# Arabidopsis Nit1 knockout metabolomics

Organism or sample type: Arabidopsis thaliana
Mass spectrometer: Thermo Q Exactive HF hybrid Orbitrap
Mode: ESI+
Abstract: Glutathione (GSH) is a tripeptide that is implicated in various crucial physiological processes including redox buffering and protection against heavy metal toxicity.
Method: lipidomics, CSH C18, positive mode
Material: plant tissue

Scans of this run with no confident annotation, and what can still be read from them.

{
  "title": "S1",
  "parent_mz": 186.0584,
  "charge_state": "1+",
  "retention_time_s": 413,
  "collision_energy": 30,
  "peaks": [[93.0574,1,"C6H7N+•"],[106.0653,7,"C7H8N+ (CH4O2S lost)"],[168.0478,2,"C8H10NOS+ (H2O lost)"],[186.0583,100,"C8H12NO2S+ (precursor)"]]
}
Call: Tentative composition C8H12NO2S+. This spectrum alone may not be enough to confirm it.

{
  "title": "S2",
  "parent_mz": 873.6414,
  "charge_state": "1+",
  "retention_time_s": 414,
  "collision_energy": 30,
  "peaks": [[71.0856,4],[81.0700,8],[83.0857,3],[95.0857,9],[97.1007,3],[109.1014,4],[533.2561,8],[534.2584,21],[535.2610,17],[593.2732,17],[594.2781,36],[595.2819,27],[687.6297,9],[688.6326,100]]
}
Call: Tentative composition C48H91NO10P+. The selected precursor is its M+1 isotope peak.

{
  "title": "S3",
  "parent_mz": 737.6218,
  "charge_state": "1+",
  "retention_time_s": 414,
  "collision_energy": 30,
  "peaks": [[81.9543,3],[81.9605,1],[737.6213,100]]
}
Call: Tentative composition C50H82NaO2+. This ion alone may not settle the call.

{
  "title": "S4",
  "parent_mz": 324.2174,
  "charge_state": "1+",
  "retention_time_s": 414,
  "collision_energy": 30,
  "peaks": [[77.9969,3],[145.0543,3],[149.0234,100,"C8H5O3+"],[205.0861,18],[304.2199,4]]
}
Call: C18H30NO4+; most likely C18H26O4 as [M+NH4]+. No structure assigned.
Candidates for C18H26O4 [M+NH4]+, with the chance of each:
  1-O-butyl 2-O-hexyl benzene-1,2-dicarboxylate, CCCCCCOC(=O)c1ccccc1C(=O)OCCCC (13%)
  something else (87%)

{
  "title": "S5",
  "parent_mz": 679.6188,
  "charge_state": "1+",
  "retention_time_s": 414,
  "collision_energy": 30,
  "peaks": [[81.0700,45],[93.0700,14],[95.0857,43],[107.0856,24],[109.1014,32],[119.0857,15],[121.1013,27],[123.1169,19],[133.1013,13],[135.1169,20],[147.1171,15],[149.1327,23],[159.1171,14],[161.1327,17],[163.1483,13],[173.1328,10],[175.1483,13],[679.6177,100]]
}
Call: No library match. Tentative formulas, best first: C50H79+, score 0.83. The first would be C50H78 as [M+H]+. If C50H79+: fragment formulas: 175.1483 C13H19+, 173.1328 C13H17+, 163.1483 C12H19+, 161.1327 C12H17+, 159.1171 C12H15+, 149.1327 C11H17+, 147.1171 C11H15+, 135.1169 C10H15+, 133.1013 C10H13+, 123.1169 C9H15+, 119.0857 C9H11+, 109.1014 C8H13+, 107.0856 C8H11+, 95.0857 C7H11+, 93.0700 C7H9+, 81.0700 C6H9+.

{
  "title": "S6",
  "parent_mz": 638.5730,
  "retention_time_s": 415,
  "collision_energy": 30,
  "peaks": [[81.0701,16,"C6H9+"],[83.0855,12,"C6H11+"],[95.0857,20,"C7H11+"],[97.1014,10,"C7H13+"],[107.0856,6,"C8H11+"],[109.1013,12,"C8H13+"],[121.1012,8],[262.2534,30,"C18H32N+"],[280.2638,31,"C18H34NO+"],[298.2743,24,"C18H36NO2+"],[316.2851,12,"C18H38NO3+"],[337.2733,12,"C21H37O3+"],[339.2898,63,"C21H39O3+"],[340.3580,14,"C22H46NO+"],[341.3051,16,"C21H41O3+"],[602.5886,14],[603.5352,39,"C39H71O4+ (H2O + NH3 lost)"],[620.5984,100]]
}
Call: Composition C39H76NO5+; not identified further. Likely class: Glycerolipids. The spectrum may be mixed.

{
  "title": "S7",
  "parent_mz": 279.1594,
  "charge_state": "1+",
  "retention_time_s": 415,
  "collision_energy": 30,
  "peaks": [[149.0235,100,"C8H5O3+"]]
}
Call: Tentatively Dibutyl phthalate, CCCCOC(=O)c1ccccc1C(=O)OCCCC or a related isomer (C16H22O4, [M+H]+).
Candidates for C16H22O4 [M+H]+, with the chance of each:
  Dibutyl phthalate, CCCCOC(=O)c1ccccc1C(=O)OCCCC (47%)
  Diisobutyl phthalate, CC(C)COC(=O)c1ccccc1C(=O)OCC(C)C (6%)
  Octyl hydrogen phthalate, CCCCCCCCOC(=O)c1ccccc1C(=O)O (5%)
  something else (42%)

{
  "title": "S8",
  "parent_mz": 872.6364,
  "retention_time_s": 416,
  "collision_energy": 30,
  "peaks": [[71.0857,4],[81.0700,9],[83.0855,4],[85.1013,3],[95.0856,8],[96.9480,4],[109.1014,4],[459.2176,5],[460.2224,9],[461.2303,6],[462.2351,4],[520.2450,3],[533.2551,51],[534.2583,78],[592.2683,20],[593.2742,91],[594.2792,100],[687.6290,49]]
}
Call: Tentative composition C48H91NO10P+. The spectrum may be mixed.
